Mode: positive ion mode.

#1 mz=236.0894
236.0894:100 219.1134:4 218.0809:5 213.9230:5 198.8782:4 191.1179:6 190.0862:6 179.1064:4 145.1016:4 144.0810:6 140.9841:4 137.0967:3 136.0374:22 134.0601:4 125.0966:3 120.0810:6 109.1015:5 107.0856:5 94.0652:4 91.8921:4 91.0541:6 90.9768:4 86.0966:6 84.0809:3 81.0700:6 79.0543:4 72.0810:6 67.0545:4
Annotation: Ion formula probably C10H15NNaO4+. Estimated probability 0.84. Elutes at 2.6 min.
Possible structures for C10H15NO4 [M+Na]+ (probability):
  0.26 kainic acid, C=C(C)C1CNC(C(=O)O)C1CC(=O)O
  0.74 not listed
Peak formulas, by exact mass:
  m/z 67.0545 C5H7+ (loss of C5H8NNaO4)
  m/z 72.0810 C4H10N+ (loss of C6H5NaO4)
  m/z 79.0543 C6H7+ (loss of C4H8NNaO4)
  m/z 81.0700 C6H9+ (loss of C4H6NNaO4)
  m/z 84.0809 C5H10N+ (loss of C5H5NaO4)
  m/z 86.0966 C5H12N+ (loss of C5H3NaO4)
  m/z 91.0541 C7H7+ (loss of C3H8NNaO4)
  m/z 94.0652 C6H8N+ (loss of C4H7NaO4)
  m/z 107.0856 C8H11+ (loss of C2H4NNaO4)
  m/z 109.1015 C8H13+ (loss of C2H2NNaO4)
  m/z 120.0810 C8H10N+ (loss of C2H5NaO4)
  m/z 125.0966 C8H13O+ (loss of C2H2NNaO3)
  m/z 134.0601 C8H8NO+ (loss of C2H7NaO3)
  m/z 136.0374 C5H7NNaO2+ (loss of C5H8O2)
  m/z 137.0967 C9H13O+ (loss of CH2NNaO3)
  m/z 144.0810 C10H10N+ (loss of H5NaO4)
  m/z 236.0894 C10H15NNaO4+ (precursor)

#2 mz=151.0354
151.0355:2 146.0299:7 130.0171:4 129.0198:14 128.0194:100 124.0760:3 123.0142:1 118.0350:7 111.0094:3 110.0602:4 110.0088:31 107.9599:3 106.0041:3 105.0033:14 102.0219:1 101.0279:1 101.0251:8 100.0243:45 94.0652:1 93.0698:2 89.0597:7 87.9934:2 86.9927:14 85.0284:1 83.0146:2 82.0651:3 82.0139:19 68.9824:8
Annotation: Reads as magnesium adduct ion (MgC5H7N2O2+). Estimated probability 0.79. Elutes at 2.6 min.

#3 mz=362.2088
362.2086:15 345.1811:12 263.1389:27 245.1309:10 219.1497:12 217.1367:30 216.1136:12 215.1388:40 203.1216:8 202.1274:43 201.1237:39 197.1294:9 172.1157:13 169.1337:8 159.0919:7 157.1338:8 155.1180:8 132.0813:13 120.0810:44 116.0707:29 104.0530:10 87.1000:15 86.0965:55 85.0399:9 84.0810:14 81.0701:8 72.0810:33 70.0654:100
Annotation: Likely formula C19H27N3O4 ([M+H]+, ion C19H28N3O4+). Estimated probability 0.77. Elutes at 2.6 min.
Possible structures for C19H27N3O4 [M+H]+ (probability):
  0.09 Pro-Phe-Val, CC(C)C(NC(=O)C(Cc1ccccc1)NC(=O)C1CCCN1)C(=O)O
  0.03 Phe-Pro-Val, CC(C)C(NC(=O)C1CCCN1C(=O)C(N)Cc1ccccc1)C(=O)O
  0.88 not listed
Peak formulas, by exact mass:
  m/z 70.0654 C4H8N+
  m/z 72.0810 C4H10N+
  m/z 81.0701 C6H9+
  m/z 84.0810 C5H10N+
  m/z 85.0399 C3H5N2O+
  m/z 86.0965 C5H12N+
  m/z 116.0707 C5H10NO2+
  m/z 120.0810 C8H10N+
  m/z 132.0813 C9H10N+
  m/z 155.1180 C8H15N2O+
  m/z 157.1338 C8H17N2O+
  m/z 159.0919 C10H11N2+
  m/z 169.1337 C9H17N2O+ (loss of C10H11NO3)
  m/z 197.1294 C10H17N2O2+ (loss of C9H11NO2)
  m/z 201.1237 C9H17N2O3+ (loss of C10H11NO)
  m/z 215.1388 C10H19N2O3+ (loss of C9H9NO)
  m/z 216.1136 C12H14N3O+ (loss of C7H14O3)
  m/z 219.1497 C13H19N2O+ (loss of C6H9NO3)
  m/z 263.1389 C14H19N2O3+ (loss of C5H9NO)
  m/z 345.1811 C19H25N2O4+ (loss of NH3)
  m/z 362.2086 C19H28N3O4+ (precursor)

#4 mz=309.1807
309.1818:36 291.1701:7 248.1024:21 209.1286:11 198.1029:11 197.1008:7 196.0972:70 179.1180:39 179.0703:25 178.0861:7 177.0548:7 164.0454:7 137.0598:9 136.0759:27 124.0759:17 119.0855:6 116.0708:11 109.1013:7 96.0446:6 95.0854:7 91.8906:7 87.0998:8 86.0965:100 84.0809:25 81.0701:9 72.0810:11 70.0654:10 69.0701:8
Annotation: Likely formula C16H24N2O4 ([M+H]+, ion C16H25N2O4+). Class: Carboxylic acids and derivatives. Estimated probability 0.78. Elutes at 2.6 min.
Peak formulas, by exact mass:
  m/z 69.0701 C5H9+
  m/z 70.0654 C4H8N+
  m/z 72.0810 C4H10N+
  m/z 81.0701 C6H9+
  m/z 84.0809 C5H10N+
  m/z 86.0965 C5H12N+
  m/z 95.0854 C7H11+
  m/z 96.0446 C5H6NO+
  m/z 109.1013 C8H13+
  m/z 116.0708 C5H10NO2+ (loss of C11H15NO2)
  m/z 119.0855 C9H11+ (loss of C7H14N2O4)
  m/z 124.0759 C7H10NO+ (loss of C9H15NO3)
  m/z 136.0759 C8H10NO+ (loss of C8H15NO3)
  m/z 137.0598 C8H9O2+ (loss of C8H16N2O2)
  m/z 177.0548 C10H9O3+ (loss of C6H16N2O)
  m/z 178.0861 C10H12NO2+ (loss of C6H13NO2)
  m/z 179.0703 C10H11O3+ (loss of C6H14N2O)
  m/z 179.1180 C10H15N2O+ (loss of C6H10O3)
  m/z 196.0972 C10H14NO3+ (loss of C6H11NO)
  m/z 209.1286 C11H17N2O2+ (loss of C5H8O2)
  m/z 291.1701 C16H23N2O3+ (loss of H2O)
  m/z 309.1818 C16H25N2O4+ (precursor)

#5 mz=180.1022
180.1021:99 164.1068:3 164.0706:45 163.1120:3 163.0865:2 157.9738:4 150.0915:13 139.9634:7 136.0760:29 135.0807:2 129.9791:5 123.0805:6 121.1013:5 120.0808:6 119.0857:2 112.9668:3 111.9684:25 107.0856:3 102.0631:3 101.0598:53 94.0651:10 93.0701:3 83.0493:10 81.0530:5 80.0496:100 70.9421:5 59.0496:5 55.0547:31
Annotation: Ion formula probably C10H14NO2+. Estimated probability 0.85. Elutes at 2.6 min.
Possible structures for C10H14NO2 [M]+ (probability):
  0.20 carboxybutylpyridinium, O=C(O)CCCC[n+]1ccccc1
  0.80 not listed
Peak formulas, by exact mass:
  m/z 55.0547 C4H7+ (loss of C6H7NO2)
  m/z 59.0496 C3H7O+ (loss of C7H7NO)
  m/z 80.0496 C5H6N+ (loss of C5H8O2)
  m/z 83.0493 C5H7O+ (loss of C5H7NO)
  m/z 94.0651 C6H8N+ (loss of C4H6O2)
  m/z 101.0598 C5H9O2+ (loss of C5H5N)
  m/z 120.0808 C8H10N+ (loss of C2H4O2)
  m/z 121.1013 C9H13+ (loss of CHNO2)
  m/z 123.0805 C8H11O+ (loss of C2H3NO)
  m/z 136.0760 C8H10NO+ (loss of C2H4O)
  m/z 150.0915 C9H12NO+ (loss of CH2O)
  m/z 164.0706 C9H10NO2+ (loss of CH4)
  m/z 180.1021 C10H14NO2+ (precursor)

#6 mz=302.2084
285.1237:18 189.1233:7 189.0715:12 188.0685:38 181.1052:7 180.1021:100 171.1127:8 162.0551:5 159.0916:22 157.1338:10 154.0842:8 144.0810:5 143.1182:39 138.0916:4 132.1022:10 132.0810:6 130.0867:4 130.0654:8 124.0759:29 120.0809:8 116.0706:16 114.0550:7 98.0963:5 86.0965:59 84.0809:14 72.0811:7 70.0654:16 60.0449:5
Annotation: Likely formula C14H27N3O4 ([M+H]+, ion C14H28N3O4+). This scan alone may not settle the call. Estimated probability 0.87. Elutes at 2.6 min.
Possible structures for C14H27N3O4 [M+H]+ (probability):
  0.11 Gly-Ile-Ile, CCC(C)C(NC(=O)C(NC(=O)CN)C(C)CC)C(=O)O
  0.89 not listed
Peak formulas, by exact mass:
  m/z 60.0449 C2H6NO+
  m/z 70.0654 C4H8N+
  m/z 72.0811 C4H10N+
  m/z 84.0809 C5H10N+
  m/z 86.0965 C5H12N+
  m/z 98.0963 C6H12N+
  m/z 114.0550 C5H8NO2+ (loss of C9H20N2O2)
  m/z 116.0706 C5H10NO2+ (loss of C9H18N2O2)
  m/z 120.0809 C8H10N+ (loss of C6H18N2O4)
  m/z 124.0759 C7H10NO+ (loss of C7H18N2O3)
  m/z 130.0654 C9H8N+ (loss of C5H20N2O4)
  m/z 130.0867 C6H12NO2+ (loss of C8H16N2O2)
  m/z 132.0810 C9H10N+ (loss of C5H18N2O4)
  m/z 132.1022 C6H14NO2+ (loss of C8H14N2O2)
  m/z 138.0916 C8H12NO+ (loss of C6H16N2O3)
  m/z 143.1182 C7H15N2O+ (loss of C7H13NO3)
  m/z 144.0810 C10H10N+ (loss of C4H18N2O4)
  m/z 157.1338 C8H17N2O+ (loss of C6H11NO3)
  m/z 159.0916 C10H11N2+ (loss of C4H17NO4)
  m/z 162.0551 C9H8NO2+ (loss of C5H20N2O2)
  m/z 171.1127 C8H15N2O2+ (loss of C6H13NO2)
  m/z 189.1233 C8H17N2O3+ (loss of C6H11NO)

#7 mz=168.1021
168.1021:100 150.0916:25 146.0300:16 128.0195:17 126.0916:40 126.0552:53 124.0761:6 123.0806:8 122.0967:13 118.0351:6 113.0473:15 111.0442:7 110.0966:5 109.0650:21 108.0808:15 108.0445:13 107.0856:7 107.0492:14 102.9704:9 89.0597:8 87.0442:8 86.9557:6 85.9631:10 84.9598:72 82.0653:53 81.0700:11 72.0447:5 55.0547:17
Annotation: The ion is C9H14NO2+. Estimated probability 0.99. Elutes at 2.6 min.
Peak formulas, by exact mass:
  m/z 55.0547 C4H7+ (loss of C5H7NO2)
  m/z 72.0447 C3H6NO+ (loss of C6H8O)
  m/z 81.0700 C6H9+ (loss of C3H5NO2)
  m/z 82.0653 C5H8N+ (loss of C4H6O2)
  m/z 87.0442 C4H7O2+ (loss of C5H7N)
  m/z 107.0492 C7H7O+ (loss of C2H7NO)
  m/z 107.0856 C8H11+ (loss of CH3NO2)
  m/z 108.0445 C6H6NO+ (loss of C3H8O)
  m/z 108.0808 C7H10N+ (loss of C2H4O2)
  m/z 109.0650 C7H9O+ (loss of C2H5NO)
  m/z 110.0966 C7H12N+ (loss of C2H2O2)
  m/z 111.0442 C6H7O2+ (loss of C3H7N)
  m/z 122.0967 C8H12N+ (loss of CH2O2)
  m/z 123.0806 C8H11O+ (loss of CH3NO)
  m/z 124.0761 C7H10NO+ (loss of C2H4O)
  m/z 126.0552 C6H8NO2+ (loss of C3H6)
  m/z 126.0916 C7H12NO+ (loss of C2H2O)
  m/z 150.0916 C9H12NO+ (loss of H2O)
  m/z 168.1021 C9H14NO2+ (precursor)

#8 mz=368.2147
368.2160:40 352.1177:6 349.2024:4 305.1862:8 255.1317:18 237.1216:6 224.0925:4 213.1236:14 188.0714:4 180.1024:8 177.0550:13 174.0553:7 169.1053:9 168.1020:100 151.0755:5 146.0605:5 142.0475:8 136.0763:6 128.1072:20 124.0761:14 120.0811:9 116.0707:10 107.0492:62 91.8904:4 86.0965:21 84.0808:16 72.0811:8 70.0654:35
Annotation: Ion formula probably C16H31N3NaO5+. This scan alone may not settle the call. Estimated probability 0.61. Elutes at 2.6 min.
Peak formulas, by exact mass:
  m/z 70.0654 C4H8N+
  m/z 72.0811 C4H10N+
  m/z 84.0808 C5H10N+
  m/z 86.0965 C5H12N+
  m/z 107.0492 C7H7O+
  m/z 116.0707 C5H10NO2+
  m/z 120.0811 C8H10N+
  m/z 124.0761 C7H10NO+
  m/z 128.1072 C7H14NO+
  m/z 136.0763 C8H10NO+
  m/z 142.0475 C4H9NNaO3+
  m/z 146.0605 C9H8NO+
  m/z 151.0755 C9H11O2+
  m/z 168.1020 C9H14NO2+
  m/z 174.0553 C10H8NO2+ (loss of C6H23N2NaO3)
  m/z 177.0550 C10H9O3+ (loss of C6H22N3NaO2)
  m/z 180.1024 C10H14NO2+ (loss of C6H17N2NaO3)
  m/z 188.0714 C11H10NO2+ (loss of C5H21N2NaO3)
  m/z 213.1236 C10H17N2O3+ (loss of C6H14NNaO2)
  m/z 237.1216 C10H18N2NaO3+ (loss of C6H13NO2)
  m/z 255.1317 C10H20N2NaO4+ (loss of C6H11NO)
  m/z 368.2160 C16H31N3NaO5+ (precursor)

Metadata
Species: Homo sapiens
MS platform: Q Exactive
Study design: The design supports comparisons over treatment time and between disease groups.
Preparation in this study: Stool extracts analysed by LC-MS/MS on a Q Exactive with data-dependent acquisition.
Clinical group: Crohn's disease
Time: week 6
Material: feces
Title: Untargeted Metabolomics Samples UCSD
Repository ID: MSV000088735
